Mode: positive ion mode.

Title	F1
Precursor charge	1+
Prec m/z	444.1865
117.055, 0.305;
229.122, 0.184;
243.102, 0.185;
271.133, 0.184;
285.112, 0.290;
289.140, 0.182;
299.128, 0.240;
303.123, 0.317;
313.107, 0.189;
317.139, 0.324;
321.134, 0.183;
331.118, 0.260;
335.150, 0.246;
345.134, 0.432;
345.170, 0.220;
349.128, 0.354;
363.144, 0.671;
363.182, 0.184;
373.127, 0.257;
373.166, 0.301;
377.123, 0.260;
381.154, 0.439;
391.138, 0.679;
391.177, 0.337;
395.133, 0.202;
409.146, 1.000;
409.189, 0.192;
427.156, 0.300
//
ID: Ion C20H30NO10+, likely [M+NH4]+ of C20H26O10; structure open. Estimated probability 0.97. tR 5.3 min.
Peak formulas, by exact mass: m/z 377.123 C19H21O8+ (CH9NO2 lost); m/z 363.144 C19H23O7+ (CH7NO3 lost); m/z 349.128 C18H21O7+ (C2H9NO3 lost); m/z 345.134 C19H21O6+ (CH9NO4 lost); m/z 335.150 C18H23O6+; m/z 331.118 C18H19O6+; m/z 321.134 C17H21O6+; m/z 317.139 C18H21O5+; m/z 313.107 C18H17O5+; m/z 303.123 C17H19O5+; m/z 299.128 C18H19O4+; m/z 285.112 C17H17O4+; m/z 271.133 C17H19O3+; m/z 243.102 C15H15O3+; m/z 229.122 C15H17O2+; m/z 117.055 C5H9O3+

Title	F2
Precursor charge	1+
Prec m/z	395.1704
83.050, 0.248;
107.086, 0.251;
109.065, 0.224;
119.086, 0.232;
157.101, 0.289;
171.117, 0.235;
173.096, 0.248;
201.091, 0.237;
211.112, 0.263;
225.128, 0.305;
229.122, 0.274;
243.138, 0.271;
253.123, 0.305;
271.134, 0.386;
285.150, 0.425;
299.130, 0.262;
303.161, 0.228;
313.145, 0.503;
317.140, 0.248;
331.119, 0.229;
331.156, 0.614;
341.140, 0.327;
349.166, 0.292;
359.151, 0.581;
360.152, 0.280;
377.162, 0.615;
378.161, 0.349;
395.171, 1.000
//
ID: Ion C20H27O8+, likely [M+H]+ of C20H26O8; structure open. Class: Prenol lipids. Estimated probability 0.96. tR 5.3 min.
Peak formulas, by exact mass: m/z 395.171 C20H27O8+ (precursor); m/z 349.166 C19H25O6+ (CH2O2 lost); m/z 331.119 C18H19O6+ (C2H8O2 lost); m/z 313.145 C19H21O4+ (CH6O4 lost); m/z 285.150 C18H21O3+; m/z 271.134 C17H19O3+; m/z 253.123 C17H17O2+; m/z 243.138 C16H19O2+; m/z 229.122 C15H17O2+; m/z 225.128 C16H17O+; m/z 211.112 C15H15O+; m/z 201.091 C13H13O2+; m/z 173.096 C12H13O+; m/z 171.117 C13H15+; m/z 119.086 C9H11+; m/z 109.065 C7H9O+; m/z 107.086 C8H11+; m/z 83.050 C5H7O+

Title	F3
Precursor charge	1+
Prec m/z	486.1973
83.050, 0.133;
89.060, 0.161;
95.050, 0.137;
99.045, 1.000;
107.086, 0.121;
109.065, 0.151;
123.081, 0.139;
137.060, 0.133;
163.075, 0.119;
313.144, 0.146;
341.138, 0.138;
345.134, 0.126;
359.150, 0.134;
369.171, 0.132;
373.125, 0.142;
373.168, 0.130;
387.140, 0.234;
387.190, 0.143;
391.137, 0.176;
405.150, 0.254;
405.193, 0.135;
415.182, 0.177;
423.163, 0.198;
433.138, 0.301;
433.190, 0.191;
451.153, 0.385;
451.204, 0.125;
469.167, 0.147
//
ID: Ion C22H32NO11+, likely [M+NH4]+ of C22H28O11; structure open. Estimated probability 0.81. tR 5.3 min.
Peak formulas, by exact mass: m/z 387.190 C18H29NO8+•; m/z 359.150 C20H23O6+; m/z 345.134 C19H21O6+; m/z 313.144 C19H21O4+; m/z 163.075 C10H11O2+; m/z 137.060 C8H9O2+; m/z 123.081 C8H11O+; m/z 109.065 C7H9O+; m/z 107.086 C8H11+; m/z 99.045 C5H7O2+; m/z 95.050 C6H7O+; m/z 89.060 C4H9O2+; m/z 83.050 C5H7O+

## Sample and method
Source given for the study: environmental samples
Instrument: Q Exactive
Study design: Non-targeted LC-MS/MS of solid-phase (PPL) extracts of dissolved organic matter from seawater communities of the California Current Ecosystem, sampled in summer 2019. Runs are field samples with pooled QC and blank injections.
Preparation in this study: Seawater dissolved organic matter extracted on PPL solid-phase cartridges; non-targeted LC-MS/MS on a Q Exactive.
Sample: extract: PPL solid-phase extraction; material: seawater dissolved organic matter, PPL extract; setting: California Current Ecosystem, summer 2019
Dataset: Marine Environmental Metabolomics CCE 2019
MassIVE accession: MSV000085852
